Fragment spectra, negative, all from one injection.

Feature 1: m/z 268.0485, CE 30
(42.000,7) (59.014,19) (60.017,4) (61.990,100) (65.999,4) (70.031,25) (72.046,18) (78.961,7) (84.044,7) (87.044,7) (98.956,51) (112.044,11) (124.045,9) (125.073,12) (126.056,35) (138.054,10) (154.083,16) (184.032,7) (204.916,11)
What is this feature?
Fragments with one fitting formula: 87.044 C4H7O2-, 72.046 C3H6NO-, 70.031 C3H4NO-, 59.014 C2H3O2-. Formula: undetermined. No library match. The spectrum may be mixed. tR 10.8 min.

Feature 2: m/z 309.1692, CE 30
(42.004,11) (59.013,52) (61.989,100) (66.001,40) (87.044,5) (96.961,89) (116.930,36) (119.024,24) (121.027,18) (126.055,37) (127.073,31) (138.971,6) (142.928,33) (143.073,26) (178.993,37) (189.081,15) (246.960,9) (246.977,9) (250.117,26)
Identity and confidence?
Fragments with one fitting formula: 87.044 C4H7O2-, 59.013 C2H3O2-. Formula: undetermined. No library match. tR 10.9 min.

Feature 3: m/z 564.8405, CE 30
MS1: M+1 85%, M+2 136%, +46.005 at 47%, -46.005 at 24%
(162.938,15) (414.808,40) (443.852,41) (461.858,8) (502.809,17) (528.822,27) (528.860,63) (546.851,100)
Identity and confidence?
Neutral losses: HCl to 528.860, 2 H2O to 528.822. Formula: undetermined. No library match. tR 10.6 min.

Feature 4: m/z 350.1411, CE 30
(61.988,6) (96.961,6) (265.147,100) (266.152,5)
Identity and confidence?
Candidate ion formulas, none certain: C18H24NO4S- (94% of fragment height). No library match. tR 11.2 min.

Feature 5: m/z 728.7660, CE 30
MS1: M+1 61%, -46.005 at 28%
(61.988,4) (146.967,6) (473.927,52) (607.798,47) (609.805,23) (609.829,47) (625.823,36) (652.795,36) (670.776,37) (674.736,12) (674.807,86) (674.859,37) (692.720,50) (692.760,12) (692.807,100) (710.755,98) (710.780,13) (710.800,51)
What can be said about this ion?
Neutral losses: H2O to 710.755, 3 H2O to 674.736. Formula: undetermined. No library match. tR 10.5 min.

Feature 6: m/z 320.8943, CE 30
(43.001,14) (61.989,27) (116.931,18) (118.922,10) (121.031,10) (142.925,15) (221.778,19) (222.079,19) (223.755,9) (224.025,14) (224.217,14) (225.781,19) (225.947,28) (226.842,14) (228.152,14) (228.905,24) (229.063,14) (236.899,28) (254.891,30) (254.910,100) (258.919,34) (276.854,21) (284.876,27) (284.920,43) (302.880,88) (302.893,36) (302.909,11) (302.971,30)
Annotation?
Neutral losses: HCl to 284.920, 2 H2O to 284.876. Formula: undetermined. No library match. tR 10.7 min.

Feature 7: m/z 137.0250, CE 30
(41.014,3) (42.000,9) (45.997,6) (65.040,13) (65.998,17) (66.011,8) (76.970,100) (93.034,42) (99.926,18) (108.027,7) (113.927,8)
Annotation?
C7H5O3-; most likely C7H6O3 as [M-H]-. No structure assigned. Much of the strong signal is not assigned to this ion. The spectrum may be mixed. tR 11.4 min.

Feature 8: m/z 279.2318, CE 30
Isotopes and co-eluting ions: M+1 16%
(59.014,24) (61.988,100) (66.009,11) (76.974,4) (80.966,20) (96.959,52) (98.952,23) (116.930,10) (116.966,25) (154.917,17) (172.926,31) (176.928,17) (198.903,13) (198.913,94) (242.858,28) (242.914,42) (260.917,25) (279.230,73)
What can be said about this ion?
Best ion formula, uncertain: C18H31O2-. The call may need more than this one scan. Much of the strong signal is not assigned to this ion. tR 11.9 min.

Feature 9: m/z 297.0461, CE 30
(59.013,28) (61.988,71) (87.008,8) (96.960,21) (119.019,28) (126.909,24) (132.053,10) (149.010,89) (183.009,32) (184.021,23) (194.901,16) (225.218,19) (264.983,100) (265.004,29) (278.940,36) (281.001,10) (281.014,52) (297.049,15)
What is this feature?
Fragments with one fitting formula: 87.008 C3H3O3-, 59.013 C2H3O2-. Formula: undetermined. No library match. tR 11.4 min.

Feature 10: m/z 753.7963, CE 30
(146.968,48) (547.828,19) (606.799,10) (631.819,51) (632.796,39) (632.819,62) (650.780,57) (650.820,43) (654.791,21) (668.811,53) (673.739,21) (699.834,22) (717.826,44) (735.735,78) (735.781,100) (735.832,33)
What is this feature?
Neutral losses: H2O to 735.781, HCl to 717.826. Formula: undetermined. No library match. tR 10.6 min.

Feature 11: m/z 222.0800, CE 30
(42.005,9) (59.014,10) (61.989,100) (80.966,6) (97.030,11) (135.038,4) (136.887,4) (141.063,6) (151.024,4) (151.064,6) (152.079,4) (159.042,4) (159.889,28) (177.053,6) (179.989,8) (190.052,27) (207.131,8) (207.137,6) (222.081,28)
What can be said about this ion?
Fragments with one fitting formula: 59.014 C2H3O2-. Candidate ion formulas, none certain: C8H16NO4S- (42% of fragment height). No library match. The spectrum may be mixed. tR 11.0 min.

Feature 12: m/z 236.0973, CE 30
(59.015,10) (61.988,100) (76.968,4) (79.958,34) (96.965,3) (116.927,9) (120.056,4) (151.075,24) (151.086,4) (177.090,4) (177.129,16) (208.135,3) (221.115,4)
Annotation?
Fragments with one fitting formula: 59.015 C2H3O2-. Candidate ion formulas, none certain: C9H18NO4S- (61% of fragment height). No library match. tR 11.6 min.

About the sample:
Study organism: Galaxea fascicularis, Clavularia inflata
Acquired on: ABI Sciex 6600 TripleTOF
Preparation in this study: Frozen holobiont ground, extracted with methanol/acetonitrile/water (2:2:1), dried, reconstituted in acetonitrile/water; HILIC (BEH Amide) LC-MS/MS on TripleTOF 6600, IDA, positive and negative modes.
Time: 72 h
Material: whole coral holobiont
Method: HILIC, negative mode
Treatment: heat stress (33 °C)
Study: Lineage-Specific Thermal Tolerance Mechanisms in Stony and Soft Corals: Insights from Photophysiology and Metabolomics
